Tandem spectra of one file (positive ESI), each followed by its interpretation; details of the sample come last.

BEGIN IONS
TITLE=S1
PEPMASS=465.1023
303.0482 100 C15H11O7+
465.0968 22 precursor
189.0602 12
159.0233 8
237.0211 7
304.0511 6
81.0678 5
233.0178 5
202.0560 5
257.0409 4
137.0236 4
END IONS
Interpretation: [M]+ of C21H21O12; a weak lead is Delphinidin 3-galactoside, OCC1OC(Oc2cc3c(O)cc(O)cc3[o+]c2-c2cc(O)c(O)c(O)c2)C(O)C(O)C1O or something close to it. RT = 479 s.
Candidates, with the chance of each: Delphinidin 3-galactoside, OCC1OC(Oc2cc3c(O)cc(O)cc3[o+]c2-c2cc(O)c(O)c(O)c2)C(O)C(O)C1O as [M]+, p=53%; Delphinidin 3-galactoside, [O-]c1c(O)cc(-c2[o+]c3cc(O)cc(O)c3cc2OC2OC(CO)C(O)C(O)C2O)cc1O as [M+H]+, p=24%; Isoquercitroside, O=c1c(OC2OC(C(O)CO)C(O)C2O)c(-c2ccc(O)c(O)c2)oc2cc(O)cc(O)c12 as [M+H]+, p=3%; not listed, p=20%

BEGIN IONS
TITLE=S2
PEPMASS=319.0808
230.0562 100 C13H10O4+•
259.0588 80 C14H11O5+
229.0508 34
213.0528 26 C13H9O3+
260.0614 21
201.0511 20
128.0645 18
174.0676 17 C11H10O2+•
255.0644 14 C15H11O4+
139.0520 13
173.0643 13
212.0452 12 C13H8O3+•
214.0629 12 C13H10O3+•
213.0057 11
END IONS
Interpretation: Ion C16H15O7+, likely [M+H]+ of C16H14O7; structure open. This scan alone may not settle the call. RT = 473 s

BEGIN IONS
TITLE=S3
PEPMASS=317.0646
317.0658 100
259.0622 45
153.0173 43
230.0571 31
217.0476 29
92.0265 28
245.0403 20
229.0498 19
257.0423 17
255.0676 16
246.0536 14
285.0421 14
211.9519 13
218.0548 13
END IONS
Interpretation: Ion formula C16H13O7+; adduct and structure open. Possibly formed in the source. RT = 476 s

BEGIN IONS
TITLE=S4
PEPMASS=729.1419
153.0177 100 C7H5O4+
271.0593 38 C15H11O5+
127.0392 35 C6H7O3+
163.0374 34
139.0406 31
247.0625 30
123.0443 29 C7H7O2+
283.0658 28 C9H15O10+
287.0559 26
407.0759 19 C22H15O8+
245.0415 19
151.0400 17
275.0584 16
289.0692 16 C15H13O6+
END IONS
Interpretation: Ion C37H29O16+, likely [M+H]+ of C37H28O16; structure open. This scan alone may not settle the call. RT = 464 s

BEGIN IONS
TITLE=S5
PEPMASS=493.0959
317.0645 100 C16H13O7+
318.0687 14
216.0649 11
302.0398 10 C15H10O7+•
113.0220 8 C5H5O3+
347.0648 6
245.0257 6
419.0854 6
365.0860 5 C17H17O9+
319.0704 4
73.0273 4 C3H5O2+
257.0410 4
244.0405 4
217.0689 3
END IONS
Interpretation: Ion C22H21O13+, likely [M+H]+ of C22H20O13; structure open. This scan alone may not settle the call. RT = 485 s.
Candidates for C22H20O13 [M+H]+, with the chance of each: Methyl quercitin glucuronide, COC(=O)C1OC(Oc2c(-c3ccc(O)c(O)c3)oc3cc(O)cc(O)c3c2=O)C(O)C(O)C1O, p=14%; CC(=O)OC1OC(Oc2c(-c3ccc(O)c(O)c3)oc3cc(O)cc(O)c3c2=O)C(O)C(O)C1O, p=3%; not listed, p=83%

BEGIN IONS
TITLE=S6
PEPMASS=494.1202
347.0678 100 C16H15N2O5S+
216.0664 81 C15H8N2+•
244.0411 81
365.0795 70 C16H17N2O6S+
262.0554 51 C9H12NO8+
245.0259 48 C13H9O3S+
84.0446 40 C4H6NO+
229.0735 19 C7H17O6S+
494.1225 17 precursor
212.0701 17
263.0605 16
273.0224 16 C10H9O9+
419.0864 13
200.0673 13 C9H12O5+•
END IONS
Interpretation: Ion C21H24N3O9S+, likely [M+H]+ of C21H23N3O9S; structure open. RT = 470 s.
Candidates for C21H23N3O9S [M+H]+, with the chance of each: CC1=C(SCC(NC(=O)CCC(N)C(=O)O)C(=O)NCC(=O)O)C(=O)c2c(O)cccc2C1=O, p=50%; not listed, p=50%

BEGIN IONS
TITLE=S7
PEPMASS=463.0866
287.0554 100 C15H11O6+
85.0282 15 C4H5O2+
288.0613 15
73.0277 13 C3H5O2+
113.0212 8
163.0410 8
256.0992 8
59.0125 7 C2H3O2+
131.0312 7
165.0222 7
205.0490 6 C11H9O4+
153.0208 6
192.0423 6
123.0423 5
END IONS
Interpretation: Ion C21H19O12+, likely [M+H]+ of C21H18O12; structure open. RT = 470 s.
Candidates for C21H18O12 [M+H]+, with the chance of each: Scutellarein-7-glucuronide, O=C(O)C1OC(Oc2cc3oc(-c4ccc(O)cc4)cc(=O)c3c(O)c2O)C(O)C(O)C1O, p=22%; Kaempferol 3-glucuronide, O=C(O)C1OC(Oc2c(-c3ccc(O)cc3)oc3cc(O)cc(O)c3c2=O)C(O)C(O)C1O, p=13%; Luteolin 3'-o-glucuronide, O=C(O)C1OC(Oc2cc(-c3cc(=O)c4c(O)cc(O)cc4o3)ccc2O)C(O)C(O)C1O, p=3%; not listed, p=62%

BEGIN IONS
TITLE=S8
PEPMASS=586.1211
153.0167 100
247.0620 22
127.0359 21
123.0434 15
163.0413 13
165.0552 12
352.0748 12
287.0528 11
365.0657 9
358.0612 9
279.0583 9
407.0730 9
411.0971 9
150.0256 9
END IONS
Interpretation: Best ion formula, uncertain: C24H28NO14S+. This scan alone may not settle the call. Much of the strong signal is not assigned to this ion. RT = 464 s

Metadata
Organism or sample type: Nepenthes x ventrata
MS platform: Bruker Daltonics maXis series
Study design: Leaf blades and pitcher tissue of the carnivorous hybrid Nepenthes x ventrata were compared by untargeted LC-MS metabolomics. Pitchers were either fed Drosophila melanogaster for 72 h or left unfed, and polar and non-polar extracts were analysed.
This injection: method: concentrated injection, positive mode; material: pitcher tissue; time: 72 h; extract: polar (methanol buffer); treatment: fed Drosophila melanogaster
Project: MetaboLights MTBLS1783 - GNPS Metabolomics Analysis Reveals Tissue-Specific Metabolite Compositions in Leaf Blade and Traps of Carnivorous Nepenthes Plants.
